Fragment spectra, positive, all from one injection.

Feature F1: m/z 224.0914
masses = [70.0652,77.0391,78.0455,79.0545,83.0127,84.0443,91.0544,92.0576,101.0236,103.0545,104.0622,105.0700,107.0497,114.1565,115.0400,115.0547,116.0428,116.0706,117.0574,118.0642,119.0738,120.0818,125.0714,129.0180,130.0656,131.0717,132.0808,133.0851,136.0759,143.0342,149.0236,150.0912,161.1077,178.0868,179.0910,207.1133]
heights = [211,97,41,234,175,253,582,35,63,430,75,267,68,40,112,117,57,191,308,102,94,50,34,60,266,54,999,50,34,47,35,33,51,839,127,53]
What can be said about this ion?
Tentatively 2-(carboxymethylamino)-3-phenylpropanoic acid, O=C(O)CNC(Cc1ccccc1)C(=O)O (C11H13NO4, [M+H]+). Class: Carboxylic acids and derivatives. Retention 78 s.
Fragment ions: 70.0652 = C4H8N+; 77.0391 = C6H5+; 79.0545 = C6H7+; 83.0127 = C4H3O2+; 84.0443 = C4H6NO+; 91.0544 = C7H7+; 101.0236 = C4H5O3+; 103.0545 = C8H7+; 105.0700 = C8H9+; 107.0497 = C7H7O+; 115.0400 = C5H7O3+; 115.0547 = C9H7+; 116.0706 = C5H10NO2+; 117.0574 = C8H7N+•; 118.0642 = C8H8N+; 120.0818 = C8H10N+; 129.0180 = C5H5O4+; 130.0656 = C9H8N+; 132.0808 = C9H10N+; 143.0342 = C6H7O4+; 178.0868 = C10H12NO2+
Structure candidates for C11H13NO4 [M+H]+, most likely first: 0.57 2-(carboxymethylamino)-3-phenylpropanoic acid, O=C(O)CNC(Cc1ccccc1)C(=O)O; 0.43 something else

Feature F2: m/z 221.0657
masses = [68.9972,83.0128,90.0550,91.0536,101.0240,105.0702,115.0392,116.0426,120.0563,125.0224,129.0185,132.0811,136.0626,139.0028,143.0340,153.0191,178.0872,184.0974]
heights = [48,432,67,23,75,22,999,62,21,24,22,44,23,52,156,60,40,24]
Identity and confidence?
Likely formula C8H12O7 ([M+H]+, ion C8H13O7+). Retention 84 s.
Fragment ions: 68.9972 = C3HO2+; 83.0128 = C4H3O2+; 101.0240 = C4H5O3+; 115.0392 = C5H7O3+; 143.0340 = C6H7O4+; 153.0191 = C7H5O4+

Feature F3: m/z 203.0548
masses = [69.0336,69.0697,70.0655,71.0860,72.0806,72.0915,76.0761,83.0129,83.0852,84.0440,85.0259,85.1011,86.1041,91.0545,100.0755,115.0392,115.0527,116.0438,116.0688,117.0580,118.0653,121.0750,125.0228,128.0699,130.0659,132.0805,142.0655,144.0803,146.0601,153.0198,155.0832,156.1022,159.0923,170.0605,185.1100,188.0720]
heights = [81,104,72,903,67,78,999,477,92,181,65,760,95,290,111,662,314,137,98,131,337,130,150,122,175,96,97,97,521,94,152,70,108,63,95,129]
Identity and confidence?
Best ion formula, uncertain: C8H11O6+. This ion alone may not settle the call. Much of the strong signal is not assigned to this ion. Retention 84 s.

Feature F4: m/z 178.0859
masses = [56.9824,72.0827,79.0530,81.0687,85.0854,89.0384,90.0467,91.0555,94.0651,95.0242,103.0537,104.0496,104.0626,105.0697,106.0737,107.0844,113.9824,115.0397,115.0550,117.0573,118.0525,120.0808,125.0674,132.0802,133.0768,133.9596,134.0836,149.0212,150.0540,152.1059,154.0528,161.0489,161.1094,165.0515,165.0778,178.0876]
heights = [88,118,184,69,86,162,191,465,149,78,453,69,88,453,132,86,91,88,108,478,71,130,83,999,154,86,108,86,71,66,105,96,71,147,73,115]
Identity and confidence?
Likely formula C10H11NO2 ([M+H]+, ion C10H12NO2+). Retention 89 s.
Fragment ions: 89.0384 = C7H5+; 90.0467 = C7H6+•; 94.0651 = C6H8N+; 103.0537 = C8H7+; 104.0496 = C7H6N+; 105.0697 = C8H9+; 115.0550 = C9H7+; 117.0573 = C8H7N+•; 120.0808 = C8H10N+; 132.0802 = C9H10N+; 150.0540 = C8H8NO2+; 178.0876 = precursor

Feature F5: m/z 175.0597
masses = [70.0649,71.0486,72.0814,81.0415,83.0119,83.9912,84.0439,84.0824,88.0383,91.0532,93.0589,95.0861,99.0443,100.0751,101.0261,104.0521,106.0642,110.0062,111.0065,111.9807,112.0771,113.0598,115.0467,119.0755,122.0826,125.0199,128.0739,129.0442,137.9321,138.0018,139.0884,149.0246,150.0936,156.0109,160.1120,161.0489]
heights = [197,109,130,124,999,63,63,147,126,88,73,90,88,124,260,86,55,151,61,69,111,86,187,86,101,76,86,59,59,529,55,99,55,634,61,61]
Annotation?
By mass alone: 129.0442 C8H5N2+, 84.0439 C4H6NO+, 70.0649 C4H8N+. Often a marker: 70.0649 (proline immonium); isomers are possible. Retention 90 s.

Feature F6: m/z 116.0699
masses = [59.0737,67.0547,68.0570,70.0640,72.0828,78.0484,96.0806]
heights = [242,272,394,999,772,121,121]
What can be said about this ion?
Likely formula C5H9NO2 ([M+H]+, ion C5H10NO2+). Retention 93 s.

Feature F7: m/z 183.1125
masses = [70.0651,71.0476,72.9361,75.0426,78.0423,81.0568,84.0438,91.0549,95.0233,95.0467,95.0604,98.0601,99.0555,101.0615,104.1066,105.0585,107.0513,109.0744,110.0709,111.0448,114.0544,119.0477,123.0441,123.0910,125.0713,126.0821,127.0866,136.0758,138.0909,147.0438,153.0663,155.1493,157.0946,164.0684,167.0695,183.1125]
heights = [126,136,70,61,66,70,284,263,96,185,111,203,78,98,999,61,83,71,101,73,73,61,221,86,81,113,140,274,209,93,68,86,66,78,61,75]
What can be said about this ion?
Best ion formula, uncertain: C9H15N2O2+. Possibly formed in the source. Retention 94 s.
Fragment ions: 70.0651 = C4H8N+; 84.0438 = C4H6NO+; 91.0549 = C7H7+; 95.0233 = C4H3N2O+; 95.0604 = C5H7N2+; 98.0601 = C5H8NO+; 99.0555 = C4H7N2O+; 111.0448 = C6H7O2+; 114.0544 = C5H8NO2+; 123.0441 = C7H7O2+; 123.0910 = C7H11N2+; 125.0713 = C6H9N2O+; 127.0866 = C6H11N2O+; 136.0758 = C8H10NO+; 138.0909 = C8H12NO+; 153.0663 = C7H9N2O2+; 183.1125 = precursor

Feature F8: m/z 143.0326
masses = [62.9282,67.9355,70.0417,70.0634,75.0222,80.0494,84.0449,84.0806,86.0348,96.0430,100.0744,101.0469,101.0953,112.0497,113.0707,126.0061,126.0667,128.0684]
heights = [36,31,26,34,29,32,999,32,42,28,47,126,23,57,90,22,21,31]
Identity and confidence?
Best ion formula, uncertain: C6H7O4+. This scan alone may not settle the call. Much of the strong signal is not assigned to this ion. Retention 106 s.

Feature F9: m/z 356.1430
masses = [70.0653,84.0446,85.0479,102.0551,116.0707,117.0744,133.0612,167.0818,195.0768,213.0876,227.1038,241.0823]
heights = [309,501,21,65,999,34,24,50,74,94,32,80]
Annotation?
Likely formula C15H21N3O7 ([M+H]+, ion C15H22N3O7+). Retention 106 s.
Fragment ions: 70.0653 = C4H8N+; 84.0446 = C4H6NO+; 102.0551 = C4H8NO2+; 116.0707 = C5H10NO2+; 167.0818 = C8H11N2O2+; 195.0768 = C9H11N2O3+; 213.0876 = C9H13N2O4+; 241.0823 = C10H13N2O5+
Structure candidates, most likely first: 0.18 Glu-Glu-Pro, NC(CCC(=O)O)C(=O)NC(CCC(=O)O)C(=O)N1CCCC1C(=O)O as [M+H-H2O]+; 0.13 O=C(O)CCC(NC(=O)C1CCC(=O)N1)C(=O)N1CCCC1C(=O)O as [M+H]+ (in silico); 0.69 something else

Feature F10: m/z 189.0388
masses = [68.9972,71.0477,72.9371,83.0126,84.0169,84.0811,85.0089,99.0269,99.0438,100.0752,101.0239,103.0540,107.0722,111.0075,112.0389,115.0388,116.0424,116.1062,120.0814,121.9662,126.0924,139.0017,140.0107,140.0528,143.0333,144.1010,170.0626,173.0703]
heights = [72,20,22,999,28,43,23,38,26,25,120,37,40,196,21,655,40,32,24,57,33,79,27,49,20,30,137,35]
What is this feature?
Likely formula C7H8O6 ([M+H]+, ion C7H9O6+). Retention 111 s.
Fragment ions: 68.9972 = C3HO2+; 83.0126 = C4H3O2+; 101.0239 = C4H5O3+; 111.0075 = C5H3O3+; 115.0388 = C5H7O3+

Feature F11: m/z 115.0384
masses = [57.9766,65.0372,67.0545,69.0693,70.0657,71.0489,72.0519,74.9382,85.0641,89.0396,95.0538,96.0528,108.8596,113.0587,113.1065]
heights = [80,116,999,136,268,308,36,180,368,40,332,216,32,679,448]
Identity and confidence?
Precursor loses CO2 to 71.0489. By mass alone: 67.0545 C5H7+. Retention 112 s.

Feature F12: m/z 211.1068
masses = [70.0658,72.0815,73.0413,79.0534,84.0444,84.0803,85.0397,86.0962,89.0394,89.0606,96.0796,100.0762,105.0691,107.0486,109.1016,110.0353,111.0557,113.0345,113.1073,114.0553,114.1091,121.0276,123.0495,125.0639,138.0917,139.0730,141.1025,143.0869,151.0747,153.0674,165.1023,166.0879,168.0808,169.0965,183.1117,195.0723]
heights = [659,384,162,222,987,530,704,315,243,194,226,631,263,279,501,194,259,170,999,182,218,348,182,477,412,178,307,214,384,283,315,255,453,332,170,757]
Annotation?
Likely formula C10H14N2O3 ([M+H]+, ion C10H15N2O3+). Retention 112 s.
Fragment ions: 70.0658 = C4H8N+; 72.0815 = C4H10N+; 79.0534 = C6H7+; 84.0444 = C4H6NO+; 84.0803 = C5H10N+; 85.0397 = C3H5N2O+; 86.0962 = C5H12N+; 89.0394 = C7H5+; 89.0606 = C4H9O2+; 100.0762 = C5H10NO+; 105.0691 = C8H9+; 107.0486 = C7H7O+; 109.1016 = C8H13+; 110.0353 = C6H6O2+•; 111.0557 = C5H7N2O+; 113.0345 = C4H5N2O2+; 113.1073 = C6H13N2+; 114.0553 = C5H8NO2+; 121.0276 = C7H5O2+; 138.0917 = C8H12NO+; 141.1025 = C7H13N2O+; 151.0747 = C9H11O2+; 165.1023 = C9H13N2O+; 169.0965 = C8H13N2O2+; 183.1117 = C9H15N2O2+

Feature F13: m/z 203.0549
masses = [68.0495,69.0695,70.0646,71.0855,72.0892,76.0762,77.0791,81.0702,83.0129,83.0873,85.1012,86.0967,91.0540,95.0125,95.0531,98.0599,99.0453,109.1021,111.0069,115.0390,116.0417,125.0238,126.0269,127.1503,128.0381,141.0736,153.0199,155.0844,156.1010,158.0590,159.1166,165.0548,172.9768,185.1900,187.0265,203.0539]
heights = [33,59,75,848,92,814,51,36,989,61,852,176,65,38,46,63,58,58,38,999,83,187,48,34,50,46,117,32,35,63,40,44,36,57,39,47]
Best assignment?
By mass alone: 125.0238 C6H5O3+, 115.0390 C5H7O3+, 83.0129 C4H3O2+, 69.0695 C5H9+. Retention 117 s.

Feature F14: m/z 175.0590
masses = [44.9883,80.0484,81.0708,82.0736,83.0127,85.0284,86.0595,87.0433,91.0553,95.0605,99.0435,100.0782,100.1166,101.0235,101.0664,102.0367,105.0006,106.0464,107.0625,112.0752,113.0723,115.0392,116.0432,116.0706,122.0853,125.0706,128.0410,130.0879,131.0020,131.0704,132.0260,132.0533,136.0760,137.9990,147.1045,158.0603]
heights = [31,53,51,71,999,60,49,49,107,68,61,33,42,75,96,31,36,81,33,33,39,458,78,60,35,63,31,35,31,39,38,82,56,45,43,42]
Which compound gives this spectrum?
Best ion formula, uncertain: C7H11O5+. Retention 120 s.
Fragment ions: 83.0127 = C4H3O2+; 85.0284 = C4H5O2+; 87.0433 = C4H7O2+; 99.0435 = C5H7O2+; 101.0235 = C4H5O3+; 115.0392 = C5H7O3+
Structure candidates for C7H10O5 [M+H]+, most likely first: 0.15 dimethyl 3-oxopentanedioate, COC(=O)CC(=O)CC(=O)OC; 0.04 dimethyl (E)-2-methoxybut-2-enedioate, COC(=O)C=C(OC)C(=O)OC; 0.03 COC(=O)C(=COC(C)=O)CO (in silico); 0.78 something else

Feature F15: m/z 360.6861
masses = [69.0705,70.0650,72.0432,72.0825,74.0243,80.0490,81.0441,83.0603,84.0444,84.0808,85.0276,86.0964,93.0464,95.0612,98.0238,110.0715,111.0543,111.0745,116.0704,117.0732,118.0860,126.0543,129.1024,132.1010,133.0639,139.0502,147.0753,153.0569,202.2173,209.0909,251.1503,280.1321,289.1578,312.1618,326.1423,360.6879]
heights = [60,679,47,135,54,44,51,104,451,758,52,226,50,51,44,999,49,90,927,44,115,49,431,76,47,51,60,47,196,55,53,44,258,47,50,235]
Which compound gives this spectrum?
By mass alone: 139.0502 C6H7N2O2+, 118.0860 C5H12NO2+, 116.0704 C5H10NO2+, 95.0612 C5H7N2+, 86.0964 C5H12N+, 84.0808 C5H10N+, 84.0444 C4H6NO+, 83.0603 C4H7N2+, 81.0441 C4H5N2+, 74.0243 C2H4NO2+, 70.0650 C4H8N+, 69.0705 C5H9+. Often a marker: 86.0964 (leucine or isoleucine immonium), 84.0808 (lysine or pipecolate immonium), 84.0444 (glutamate or glutamine fragment); isomers are possible. Retention 121 s.

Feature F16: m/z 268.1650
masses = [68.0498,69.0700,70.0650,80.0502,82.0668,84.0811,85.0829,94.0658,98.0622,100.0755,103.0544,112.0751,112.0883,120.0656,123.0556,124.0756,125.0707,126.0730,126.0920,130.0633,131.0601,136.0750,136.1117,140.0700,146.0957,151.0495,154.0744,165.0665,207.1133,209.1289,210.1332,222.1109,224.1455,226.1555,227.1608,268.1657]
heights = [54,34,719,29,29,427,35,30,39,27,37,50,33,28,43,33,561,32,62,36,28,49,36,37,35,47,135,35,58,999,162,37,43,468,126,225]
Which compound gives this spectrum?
Best ion formula, uncertain: C13H22N3O3+. Retention 126 s.
Fragment ions: 68.0498 = C4H6N+; 70.0650 = C4H8N+; 84.0811 = C5H10N+; 112.0751 = C6H10NO+; 123.0556 = C6H7N2O+; 125.0707 = C6H9N2O+; 126.0920 = C7H12NO+; 136.0750 = C8H10NO+; 151.0495 = C7H7N2O2+; 154.0744 = C7H10N2O2+•; 207.1133 = C11H15N2O2+; 209.1289 = C11H17N2O2+; 226.1555 = C11H20N3O2+; 268.1657 = precursor
Structure candidates for C13H21N3O3 [M+H]+, most likely first: 0.14 CC(=O)NCCCCC1NC(=O)C2CCCN2C1=O (in silico); 0.86 something else

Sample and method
Organism: Penicillium citrinum
Instrument: impact II
Preparation in this study: Fungal extracts analyzed on a Bruker Impact II QTOF mass spectrometer.
Run details: material: fungal extract
Project: Set of Amazonian fungal strains part 3
